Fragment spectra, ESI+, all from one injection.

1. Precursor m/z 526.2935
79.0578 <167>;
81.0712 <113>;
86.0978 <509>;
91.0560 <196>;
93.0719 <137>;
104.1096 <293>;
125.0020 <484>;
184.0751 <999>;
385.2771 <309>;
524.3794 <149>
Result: Best ion formula, uncertain: C27H45NO7P+. This spectrum alone may not be enough to confirm it. tR 3.5 min.

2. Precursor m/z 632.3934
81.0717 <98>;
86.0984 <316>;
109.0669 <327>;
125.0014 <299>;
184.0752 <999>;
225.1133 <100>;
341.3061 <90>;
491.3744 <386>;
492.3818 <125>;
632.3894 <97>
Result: Ion formula C32H59NO9P+; adduct and structure open. Class: Glycerophospholipids. A better scan would help confirm this. Confidence 0.90. tR 3.6 min.
Peak formulas, by exact mass: 632.3894 = precursor | 492.3818 = C26H55NO5P+ | 491.3744 = C30H51O5+ | 341.3061 = C21H41O3+ | 225.1133 = C12H17O4+

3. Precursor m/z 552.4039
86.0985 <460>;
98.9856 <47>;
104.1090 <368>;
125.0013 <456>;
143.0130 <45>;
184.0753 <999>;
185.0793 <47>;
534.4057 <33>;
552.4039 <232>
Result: Ion formula C28H59NO7P+; adduct and structure open. A better scan would help confirm this. tR 3.6 min.

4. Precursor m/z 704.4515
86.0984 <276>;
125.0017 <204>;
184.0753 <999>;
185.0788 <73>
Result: Best ion formula, uncertain: C34H68NNaO10P+. Another ion of the same compound would help confirm this. Confidence 0.55. tR 3.6 min.

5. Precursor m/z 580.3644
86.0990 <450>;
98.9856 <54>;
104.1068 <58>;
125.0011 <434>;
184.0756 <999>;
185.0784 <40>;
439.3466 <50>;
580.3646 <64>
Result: Best ion formula, uncertain: C28H55NO9P+. Class: Glycerophospholipids. A better scan would help confirm this. Confidence 0.81. tR 3.6 min.
Peak formulas, by exact mass: 580.3646 = precursor | 104.1068 = C5H14NO+

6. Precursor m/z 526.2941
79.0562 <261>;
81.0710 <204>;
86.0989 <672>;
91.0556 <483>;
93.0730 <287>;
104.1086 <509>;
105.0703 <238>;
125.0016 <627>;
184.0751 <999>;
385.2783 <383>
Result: Best ion formula, uncertain: C25H46NNaO7P+. Another ion of the same compound would help confirm this. tR 3.6 min.

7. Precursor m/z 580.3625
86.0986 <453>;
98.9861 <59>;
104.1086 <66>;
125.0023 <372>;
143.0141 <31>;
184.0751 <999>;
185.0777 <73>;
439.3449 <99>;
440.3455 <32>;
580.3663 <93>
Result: Best ion formula, uncertain: C28H55NO9P+. Class: Glycerophospholipids. A better scan would help confirm this. Confidence 0.81. tR 3.6 min.
Peak formulas, by exact mass: 580.3663 = precursor | 439.3449 = C26H47O5+

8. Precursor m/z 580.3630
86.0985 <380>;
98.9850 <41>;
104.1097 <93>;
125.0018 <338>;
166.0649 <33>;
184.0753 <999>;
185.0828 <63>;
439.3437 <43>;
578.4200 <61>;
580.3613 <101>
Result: Likely formula C28H54NO9P ([M+H]+, ion C28H55NO9P+). Class: Glycerophospholipids. Confidence 0.78. tR 3.6 min.
Peak formulas, by exact mass: 580.3613 = precursor | 439.3437 = C26H47O5+ | 98.9850 = H4O4P+

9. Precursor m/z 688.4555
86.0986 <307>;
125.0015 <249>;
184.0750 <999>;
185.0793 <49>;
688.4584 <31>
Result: Best ion formula, uncertain: C36H67NO9P+. This spectrum alone may not be enough to confirm it. Confidence 0.54. tR 3.6 min.

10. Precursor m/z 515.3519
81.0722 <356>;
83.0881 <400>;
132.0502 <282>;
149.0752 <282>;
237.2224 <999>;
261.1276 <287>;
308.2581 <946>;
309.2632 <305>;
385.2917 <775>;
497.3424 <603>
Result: Best ion formula, uncertain: C27H51N2O5S+. Confidence 0.56. tR 3.7 min.
Peak formulas, by exact mass: 497.3424 = C27H49N2O4S+ | 385.2917 = C26H41S+ | 308.2581 = C19H34NO2+ | 237.2224 = C16H29O+ | 149.0752 = C5H13N2OS+

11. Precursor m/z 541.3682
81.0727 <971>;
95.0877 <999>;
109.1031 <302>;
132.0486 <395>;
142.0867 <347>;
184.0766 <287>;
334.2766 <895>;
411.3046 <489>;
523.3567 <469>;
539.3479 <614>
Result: Ion formula C29H53N2O5S+; adduct and structure open. A better scan would help confirm this. tR 3.8 min.

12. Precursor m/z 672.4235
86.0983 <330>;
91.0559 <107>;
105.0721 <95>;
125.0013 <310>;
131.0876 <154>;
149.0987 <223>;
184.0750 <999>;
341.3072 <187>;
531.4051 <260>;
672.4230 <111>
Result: Best ion formula, uncertain: C35H63NO9P+. Class: Glycerophospholipids. Confidence 0.76. tR 3.8 min.
Peak formulas, by exact mass: 672.4230 = precursor | 531.4051 = C33H55O5+ | 341.3072 = C21H41O3+

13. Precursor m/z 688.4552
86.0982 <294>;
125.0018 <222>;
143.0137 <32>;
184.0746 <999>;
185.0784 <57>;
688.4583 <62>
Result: Best ion formula, uncertain: C36H67NO9P+. This spectrum alone may not be enough to confirm it. tR 3.8 min.

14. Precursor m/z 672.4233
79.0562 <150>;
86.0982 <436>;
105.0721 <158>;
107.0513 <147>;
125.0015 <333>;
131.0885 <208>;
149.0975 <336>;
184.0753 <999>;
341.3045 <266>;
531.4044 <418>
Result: Best ion formula, uncertain: C35H63NO9P+. Class: Glycerophospholipids. Confidence 0.76. tR 3.8 min.
Peak formulas, by exact mass: 531.4044 = C33H55O5+ | 341.3045 = C21H41O3+

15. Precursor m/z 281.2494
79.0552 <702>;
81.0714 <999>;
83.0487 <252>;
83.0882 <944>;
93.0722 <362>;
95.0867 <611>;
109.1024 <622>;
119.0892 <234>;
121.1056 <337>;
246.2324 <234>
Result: Best ion formula, uncertain: C18H33O2+. Much of the strong signal is not assigned to this ion. tR 3.9 min.

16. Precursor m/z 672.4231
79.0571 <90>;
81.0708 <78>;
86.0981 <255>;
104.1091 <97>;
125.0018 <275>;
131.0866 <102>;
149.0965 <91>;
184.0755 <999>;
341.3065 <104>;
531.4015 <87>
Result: Best ion formula, uncertain: C35H63NO9P+. Class: Glycerophospholipids. Confidence 0.76. tR 3.9 min.
Peak formulas, by exact mass: 341.3065 = C21H41O3+ | 149.0965 = C10H13O+ | 131.0866 = C10H11+ | 81.0708 = C6H9+

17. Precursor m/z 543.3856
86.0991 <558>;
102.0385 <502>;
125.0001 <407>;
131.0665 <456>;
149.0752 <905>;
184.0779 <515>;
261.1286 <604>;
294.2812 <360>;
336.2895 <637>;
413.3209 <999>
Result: Likely formula C29H54N2O5S ([M+H]+, ion C29H55N2O5S+). A better scan would help confirm this. Confidence 0.92. tR 3.9 min.
Possible structures for C29H54N2O5S [M+H]+ (probability): CCCCCCCCC=CCCCCCCCC(=O)SCCNC(=O)CCNC(=O)C(O)C(C)(C)CO (in silico): 6% | CCCCCCCCC=CCCCCCCCC(=O)NCCSC(=O)CCNC(=O)C(O)C(C)(C)CO: 4% | none of these: 90%
Peak formulas, by exact mass: 413.3209 = C23H45N2O2S+ | 336.2895 = C21H38NO2+ | 294.2812 = C19H36NO+ | 261.1286 = C19H17O+ | 149.0752 = C5H13N2OS+

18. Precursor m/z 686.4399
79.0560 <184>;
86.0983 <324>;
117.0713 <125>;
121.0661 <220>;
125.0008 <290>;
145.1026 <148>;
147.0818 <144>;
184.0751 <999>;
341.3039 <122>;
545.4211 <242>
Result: Best ion formula, uncertain: C36H65NO9P+. Class: Glycerophospholipids. A better scan would help confirm this. Confidence 0.79. tR 4.0 min.
Peak formulas, by exact mass: 545.4211 = C34H57O5+ | 341.3039 = C21H41O3+

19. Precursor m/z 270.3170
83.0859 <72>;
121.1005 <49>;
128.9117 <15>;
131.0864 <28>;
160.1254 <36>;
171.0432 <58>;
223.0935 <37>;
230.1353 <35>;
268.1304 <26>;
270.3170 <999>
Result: Best ion formula, uncertain: C18H40N+. A better scan would help confirm this. tR 4.0 min.

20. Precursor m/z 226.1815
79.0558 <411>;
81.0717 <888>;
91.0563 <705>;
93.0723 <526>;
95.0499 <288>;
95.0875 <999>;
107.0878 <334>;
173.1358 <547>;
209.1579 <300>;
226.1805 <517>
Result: Ion formula C13H24NO2+; adduct and structure open. A better scan would help confirm this. Much of the strong signal is not assigned to this ion. tR 4.1 min.

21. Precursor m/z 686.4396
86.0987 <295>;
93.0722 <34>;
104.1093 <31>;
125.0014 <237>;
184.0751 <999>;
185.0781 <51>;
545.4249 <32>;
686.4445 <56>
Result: Best ion formula, uncertain: C36H65NO9P+. A better scan would help confirm this. Confidence 0.72. tR 4.1 min.

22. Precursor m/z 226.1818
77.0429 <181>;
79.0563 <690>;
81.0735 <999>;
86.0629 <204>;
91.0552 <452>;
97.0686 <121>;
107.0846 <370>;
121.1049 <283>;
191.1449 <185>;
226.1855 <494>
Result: Best ion formula, uncertain: C13H24NO2+. A better scan would help confirm this. Much of the strong signal is not assigned to this ion. tR 4.1 min.

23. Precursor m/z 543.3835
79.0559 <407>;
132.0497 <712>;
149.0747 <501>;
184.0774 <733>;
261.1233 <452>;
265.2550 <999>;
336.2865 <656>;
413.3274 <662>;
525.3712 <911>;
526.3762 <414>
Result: Ion formula C29H55N2O5S+; adduct and structure open. A better scan would help confirm this. tR 4.1 min.

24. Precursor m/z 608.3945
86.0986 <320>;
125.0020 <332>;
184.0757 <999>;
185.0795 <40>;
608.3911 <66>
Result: A weak lead: PC 22:1;O, C30H58NO9P, [M+H]+. Confidence 0.65. tR 4.1 min.

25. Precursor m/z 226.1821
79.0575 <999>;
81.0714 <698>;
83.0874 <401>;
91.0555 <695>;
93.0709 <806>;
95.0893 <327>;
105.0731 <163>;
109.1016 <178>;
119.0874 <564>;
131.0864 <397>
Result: Small ions: 109.1016 C8H13+. No confident formula. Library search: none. tR 4.1 min.

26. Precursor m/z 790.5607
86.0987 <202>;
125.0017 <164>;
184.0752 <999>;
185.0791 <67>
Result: Likely formula C42H80NO10P ([M+H]+, ion C42H81NO10P+). Class: Glycerophospholipids. A better scan would help confirm this. Confidence 0.87. tR 4.2 min.

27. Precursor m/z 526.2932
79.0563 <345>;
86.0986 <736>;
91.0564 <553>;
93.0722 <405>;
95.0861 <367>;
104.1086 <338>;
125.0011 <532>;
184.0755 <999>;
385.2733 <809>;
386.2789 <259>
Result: Ion formula C27H45NO7P+; adduct and structure open. A better scan would help confirm this. tR 4.2 min.

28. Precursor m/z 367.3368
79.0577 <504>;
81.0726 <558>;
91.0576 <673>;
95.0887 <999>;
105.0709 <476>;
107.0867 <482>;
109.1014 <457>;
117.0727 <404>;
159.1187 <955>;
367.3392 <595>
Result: Small ions: 109.1014 C8H13+. No confident formula. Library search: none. tR 4.2 min.

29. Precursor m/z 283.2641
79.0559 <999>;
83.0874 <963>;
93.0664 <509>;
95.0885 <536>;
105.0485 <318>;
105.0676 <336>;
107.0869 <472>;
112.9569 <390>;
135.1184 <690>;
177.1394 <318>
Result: Likely formula C18H34O2 ([M+H]+, ion C18H35O2+). Much of the strong signal is not assigned to this ion. tR 4.2 min.

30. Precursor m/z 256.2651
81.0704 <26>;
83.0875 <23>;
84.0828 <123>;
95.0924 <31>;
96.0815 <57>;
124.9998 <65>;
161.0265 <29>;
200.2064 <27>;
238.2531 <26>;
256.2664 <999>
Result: No confident formula. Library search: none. tR 4.3 min.

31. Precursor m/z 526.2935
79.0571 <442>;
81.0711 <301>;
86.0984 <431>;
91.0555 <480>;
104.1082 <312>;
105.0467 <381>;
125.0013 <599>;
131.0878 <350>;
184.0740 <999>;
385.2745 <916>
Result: Ion formula C27H45NO7P+; adduct and structure open. Class: Glycerophospholipids. A better scan would help confirm this. Confidence 0.97. tR 4.3 min.
Peak formulas, by exact mass: 385.2745 = C25H37O3+

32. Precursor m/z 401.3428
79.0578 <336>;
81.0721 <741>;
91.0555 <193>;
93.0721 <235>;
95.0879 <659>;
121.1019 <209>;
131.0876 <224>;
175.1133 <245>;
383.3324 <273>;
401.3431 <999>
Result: Ion formula C27H45O2+; adduct and structure open. Much of the strong signal is not assigned to this ion. tR 4.3 min.

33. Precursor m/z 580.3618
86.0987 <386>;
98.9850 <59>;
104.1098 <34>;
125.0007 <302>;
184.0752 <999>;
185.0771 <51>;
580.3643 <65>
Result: Likely formula C28H54NO9P ([M+H]+, ion C28H55NO9P+). Class: Glycerophospholipids. Confidence 0.92. tR 4.3 min.
Peak formulas, by exact mass: 580.3643 = precursor | 98.9850 = H4O4P+

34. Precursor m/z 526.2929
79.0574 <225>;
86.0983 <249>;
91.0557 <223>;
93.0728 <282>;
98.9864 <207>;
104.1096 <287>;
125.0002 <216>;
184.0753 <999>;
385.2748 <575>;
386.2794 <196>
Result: Best ion formula, uncertain: C27H45NO7P+. Class: Glycerophospholipids. Confidence 0.77. tR 4.3 min.
Peak formulas, by exact mass: 385.2748 = C25H37O3+

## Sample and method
Organism: Mus musculus
MS platform: maXis
Study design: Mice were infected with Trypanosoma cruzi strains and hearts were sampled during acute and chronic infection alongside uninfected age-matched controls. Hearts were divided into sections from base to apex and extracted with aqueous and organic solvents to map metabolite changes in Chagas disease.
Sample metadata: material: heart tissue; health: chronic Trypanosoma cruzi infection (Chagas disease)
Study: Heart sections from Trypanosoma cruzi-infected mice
